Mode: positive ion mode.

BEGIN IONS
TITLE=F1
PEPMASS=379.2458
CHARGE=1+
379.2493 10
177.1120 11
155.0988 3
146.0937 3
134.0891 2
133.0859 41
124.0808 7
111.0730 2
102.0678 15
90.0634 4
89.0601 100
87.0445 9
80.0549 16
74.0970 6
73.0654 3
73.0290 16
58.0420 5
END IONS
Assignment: Low-mass fragments fit 89.0601 C4H9O2+, 87.0445 C4H7O2+, 74.0970 C4H12N+. It comes off at 3.2 min.

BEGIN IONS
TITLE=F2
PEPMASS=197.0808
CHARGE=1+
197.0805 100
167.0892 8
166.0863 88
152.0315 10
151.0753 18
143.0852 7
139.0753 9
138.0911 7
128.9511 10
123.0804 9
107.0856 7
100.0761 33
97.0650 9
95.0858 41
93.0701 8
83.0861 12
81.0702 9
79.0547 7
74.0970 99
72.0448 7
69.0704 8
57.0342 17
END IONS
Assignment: Composition C10H13O4+; not identified further. Some main peaks are unassigned, so the spectrum may be mixed. It comes off at 3.2 min.

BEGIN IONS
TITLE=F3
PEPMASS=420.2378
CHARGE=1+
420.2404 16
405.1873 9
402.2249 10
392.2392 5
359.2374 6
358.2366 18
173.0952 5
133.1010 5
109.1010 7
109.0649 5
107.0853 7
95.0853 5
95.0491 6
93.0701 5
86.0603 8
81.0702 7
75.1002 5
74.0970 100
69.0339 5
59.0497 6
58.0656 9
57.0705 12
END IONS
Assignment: Tentative composition C23H34NO6+. Estimated probability 0.69. It comes off at 3.1 min.
Peak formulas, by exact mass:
- 57.0705 C4H9+
- 58.0656 C3H8N+
- 59.0497 C3H7O+
- 69.0339 C4H5O+
- 74.0970 C4H12N+
- 81.0702 C6H9+
- 86.0603 C4H8NO+
- 93.0701 C7H9+
- 95.0491 C6H7O+
- 95.0853 C7H11+
- 107.0853 C8H11+
- 109.0649 C7H9O+
- 109.1010 C8H13+
- 420.2404 precursor

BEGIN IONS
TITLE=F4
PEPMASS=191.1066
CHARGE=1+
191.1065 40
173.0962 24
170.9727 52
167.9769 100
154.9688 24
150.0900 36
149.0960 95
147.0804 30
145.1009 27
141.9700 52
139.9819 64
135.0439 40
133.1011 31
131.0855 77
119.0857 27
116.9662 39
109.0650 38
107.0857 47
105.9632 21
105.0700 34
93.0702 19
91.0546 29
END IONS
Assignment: Composition C12H15O2+; not identified further. Estimated probability 0.99. It comes off at 3.1 min.
Peak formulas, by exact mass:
- 91.0546 C7H7+ (C5H8O2 lost)
- 93.0702 C7H9+ (C5H6O2 lost)
- 105.0700 C8H9+ (C4H6O2 lost)
- 107.0857 C8H11+ (C4H4O2 lost)
- 109.0650 C7H9O+ (C5H6O lost)
- 119.0857 C9H11+ (C3H4O2 lost)
- 135.0439 C8H7O2+ (C4H8 lost)
- 147.0804 C10H11O+ (C2H4O lost)
- 149.0960 C10H13O+ (C2H2O lost)
- 173.0962 C12H13O+ (H2O lost)
- 191.1065 precursor

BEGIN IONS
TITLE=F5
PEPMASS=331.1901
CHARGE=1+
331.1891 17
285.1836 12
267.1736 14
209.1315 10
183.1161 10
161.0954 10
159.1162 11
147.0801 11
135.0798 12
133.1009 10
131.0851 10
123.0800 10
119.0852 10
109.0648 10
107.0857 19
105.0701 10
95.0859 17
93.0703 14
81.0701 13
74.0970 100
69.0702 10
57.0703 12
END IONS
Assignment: Composition C20H27O4+; not identified further. Estimated probability 1.00. It comes off at 3.2 min.
Peak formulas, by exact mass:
- 57.0703 C4H9+
- 69.0702 C5H9+
- 81.0701 C6H9+
- 93.0703 C7H9+
- 95.0859 C7H11+
- 105.0701 C8H9+
- 107.0857 C8H11+
- 109.0648 C7H9O+
- 119.0852 C9H11+
- 123.0800 C8H11O+
- 135.0798 C9H11O+ (C11H16O3 lost)
- 147.0801 C10H11O+ (C10H16O3 lost)
- 161.0954 C11H13O+ (C9H14O3 lost)
- 183.1161 C14H15+ (C6H12O4 lost)
- 331.1891 precursor

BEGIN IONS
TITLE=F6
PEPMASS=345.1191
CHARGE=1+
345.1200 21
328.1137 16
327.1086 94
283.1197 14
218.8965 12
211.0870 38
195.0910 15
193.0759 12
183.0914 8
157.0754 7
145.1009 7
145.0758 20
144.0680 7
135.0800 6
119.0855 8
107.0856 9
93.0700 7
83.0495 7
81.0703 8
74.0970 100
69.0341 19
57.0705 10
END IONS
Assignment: Precursor loses H2O to 327.1086. Low-mass fragments fit 145.0758 C9H9N2+, 119.0855 C9H11+, 107.0856 C8H11+, 93.0700 C7H9+, 83.0495 C5H7O+, 81.0703 C6H9+. It comes off at 3.2 min.

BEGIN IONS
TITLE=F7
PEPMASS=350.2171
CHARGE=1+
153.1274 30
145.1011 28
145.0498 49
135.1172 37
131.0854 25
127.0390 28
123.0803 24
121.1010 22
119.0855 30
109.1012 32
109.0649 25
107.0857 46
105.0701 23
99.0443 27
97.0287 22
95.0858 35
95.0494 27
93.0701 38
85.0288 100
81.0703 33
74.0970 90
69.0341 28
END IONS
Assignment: Tentative composition C16H32NO7+. Estimated probability 0.84. It comes off at 3.2 min.
Peak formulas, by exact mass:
- 69.0341 C4H5O+
- 74.0970 C4H12N+
- 81.0703 C6H9+
- 85.0288 C4H5O2+
- 93.0701 C7H9+
- 95.0494 C6H7O+
- 95.0858 C7H11+
- 97.0287 C5H5O2+
- 99.0443 C5H7O2+
- 105.0701 C8H9+
- 107.0857 C8H11+
- 109.0649 C7H9O+
- 109.1012 C8H13+
- 119.0855 C9H11+
- 123.0803 C8H11O+
- 127.0390 C6H7O3+
- 145.0498 C6H9O4+
- 153.1274 C10H17O+ (C6H15NO6 lost)

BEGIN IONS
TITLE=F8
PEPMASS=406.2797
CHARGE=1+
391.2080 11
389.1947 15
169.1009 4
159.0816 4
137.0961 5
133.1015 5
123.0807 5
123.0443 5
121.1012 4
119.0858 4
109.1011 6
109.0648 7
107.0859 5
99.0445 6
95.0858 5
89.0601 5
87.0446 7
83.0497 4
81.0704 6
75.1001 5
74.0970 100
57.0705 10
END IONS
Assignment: Tentative composition C20H40NO7+. Estimated probability 0.58. It comes off at 3.2 min.
Peak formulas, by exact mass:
- 57.0705 C4H9+
- 74.0970 C4H12N+
- 81.0704 C6H9+
- 83.0497 C5H7O+
- 87.0446 C4H7O2+
- 89.0601 C4H9O2+
- 95.0858 C7H11+
- 99.0445 C5H7O2+
- 107.0859 C8H11+
- 109.0648 C7H9O+
- 109.1011 C8H13+
- 119.0858 C9H11+
- 123.0443 C7H7O2+
- 123.0807 C8H11O+
- 137.0961 C9H13O+
- 169.1009 C13H13+

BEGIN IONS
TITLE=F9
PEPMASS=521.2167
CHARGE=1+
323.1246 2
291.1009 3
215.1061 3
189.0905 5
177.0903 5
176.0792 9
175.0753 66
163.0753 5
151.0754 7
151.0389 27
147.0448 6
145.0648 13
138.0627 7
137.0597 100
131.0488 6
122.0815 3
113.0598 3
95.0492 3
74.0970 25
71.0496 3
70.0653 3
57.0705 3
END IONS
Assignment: Low-mass fragments fit 151.0754 C9H11O2+, 137.0597 C8H9O2+. It comes off at 3.2 min.

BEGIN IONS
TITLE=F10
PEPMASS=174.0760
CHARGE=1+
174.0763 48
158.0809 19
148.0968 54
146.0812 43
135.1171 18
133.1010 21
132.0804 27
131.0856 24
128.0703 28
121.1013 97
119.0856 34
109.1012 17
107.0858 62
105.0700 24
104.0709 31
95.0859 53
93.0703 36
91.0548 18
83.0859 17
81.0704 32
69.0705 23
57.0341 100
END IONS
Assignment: Tentative composition C7H12NO4+. A better scan would help confirm this. It comes off at 3.2 min.

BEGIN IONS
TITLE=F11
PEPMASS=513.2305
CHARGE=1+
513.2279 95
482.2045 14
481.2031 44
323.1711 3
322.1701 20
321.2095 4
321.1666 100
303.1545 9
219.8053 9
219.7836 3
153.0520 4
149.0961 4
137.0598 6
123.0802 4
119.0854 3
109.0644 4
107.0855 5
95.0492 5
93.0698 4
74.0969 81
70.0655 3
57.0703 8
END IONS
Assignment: Low-mass fragments fit 137.0598 C8H9O2+, 95.0492 C6H7O+, 74.0969 C4H12N+, 57.0703 C4H9+. It comes off at 3.3 min.

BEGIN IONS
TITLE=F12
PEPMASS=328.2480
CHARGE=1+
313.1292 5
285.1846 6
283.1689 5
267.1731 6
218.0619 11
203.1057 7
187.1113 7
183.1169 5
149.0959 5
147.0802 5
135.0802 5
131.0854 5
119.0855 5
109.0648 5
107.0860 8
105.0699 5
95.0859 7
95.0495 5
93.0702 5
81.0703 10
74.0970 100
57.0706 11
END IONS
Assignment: Tentative composition C18H34NO4+. Estimated probability 0.82. It comes off at 3.2 min.
Peak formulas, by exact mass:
- 57.0706 C4H9+
- 81.0703 C6H9+
- 93.0702 C7H9+
- 95.0495 C6H7O+
- 95.0859 C7H11+
- 105.0699 C8H9+
- 107.0860 C8H11+
- 109.0648 C7H9O+
- 119.0855 C9H11+
- 135.0802 C9H11O+ (C9H23NO3 lost)
- 147.0802 C10H11O+ (C8H23NO3 lost)
- 149.0959 C10H13O+ (C8H21NO3 lost)

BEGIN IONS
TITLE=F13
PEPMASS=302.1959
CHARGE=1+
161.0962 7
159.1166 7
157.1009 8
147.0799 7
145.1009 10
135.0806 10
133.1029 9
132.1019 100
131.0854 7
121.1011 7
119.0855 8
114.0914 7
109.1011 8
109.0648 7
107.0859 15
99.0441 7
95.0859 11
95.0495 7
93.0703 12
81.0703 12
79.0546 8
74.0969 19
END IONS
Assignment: Tentative composition C15H28NO5+. Estimated probability 0.82. It comes off at 3.2 min.
Peak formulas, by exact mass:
- 74.0969 C4H12N+
- 79.0546 C6H7+
- 81.0703 C6H9+
- 93.0703 C7H9+
- 95.0495 C6H7O+
- 95.0859 C7H11+
- 99.0441 C5H7O2+
- 107.0859 C8H11+ (C7H17NO5 lost)
- 109.0648 C7H9O+ (C8H19NO4 lost)
- 109.1011 C8H13+ (C7H15NO5 lost)
- 114.0914 C6H12NO+ (C9H16O4 lost)
- 119.0855 C9H11+ (C6H17NO5 lost)
- 132.1019 C6H14NO2+ (C9H14O3 lost)
- 135.0806 C9H11O+ (C6H17NO4 lost)
- 147.0799 C10H11O+ (C5H17NO4 lost)
- 157.1009 C12H13+ (C3H15NO5 lost)
- 161.0962 C11H13O+ (C4H15NO4 lost)

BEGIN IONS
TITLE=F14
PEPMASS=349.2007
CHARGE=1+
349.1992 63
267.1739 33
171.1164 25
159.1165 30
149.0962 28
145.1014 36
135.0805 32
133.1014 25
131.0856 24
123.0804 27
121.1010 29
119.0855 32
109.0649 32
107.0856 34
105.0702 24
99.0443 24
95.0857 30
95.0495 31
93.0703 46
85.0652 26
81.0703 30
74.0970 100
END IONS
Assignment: Low-mass fragments fit 149.0962 C10H13O+, 135.0805 C9H11O+, 123.0804 C8H11O+, 119.0855 C9H11+, 109.0649 C7H9O+, 107.0856 C8H11+, 105.0702 C8H9+, 99.0443 C5H7O2+, 95.0857 C7H11+, 95.0495 C6H7O+, 93.0703 C7H9+, 85.0652 C5H9O+, 81.0703 C6H9+. It comes off at 3.2 min.

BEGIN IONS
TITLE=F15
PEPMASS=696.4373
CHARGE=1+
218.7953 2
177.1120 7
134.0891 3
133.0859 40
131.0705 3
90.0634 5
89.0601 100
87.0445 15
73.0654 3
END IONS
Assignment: Likely HO-PEG15-OH, OCCOCCOCCOCCOCCOCCOCCOCCOCCOCCOCCOCCOCCOCCOCCO (C30H62O16, [M+NH4]+). Estimated probability 0.89. It comes off at 3.2 min.
Ranked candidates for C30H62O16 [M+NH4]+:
- HO-PEG15-OH, OCCOCCOCCOCCOCCOCCOCCOCCOCCOCCOCCOCCOCCOCCOCCO 0.89
- not listed 0.11
Peak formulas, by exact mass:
- 87.0445 C4H7O2+
- 89.0601 C4H9O2+ (*CCOCCO)
- 177.1120 C8H17O4+ (*CCOCCOCCOCCO)

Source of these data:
Source given for the study: environmental samples
MS platform: Q Exactive HF
Study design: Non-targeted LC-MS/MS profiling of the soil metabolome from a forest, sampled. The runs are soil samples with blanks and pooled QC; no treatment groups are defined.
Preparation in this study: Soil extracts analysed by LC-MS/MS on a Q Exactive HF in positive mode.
Material: forest soil
Setting: forest
Method: positive mode LC-MS/MS, Q Exactive HF
Data set: Tuebingen Forest Soil Meta-Metabolome
Keywords: Soil, Meta-Metabolome
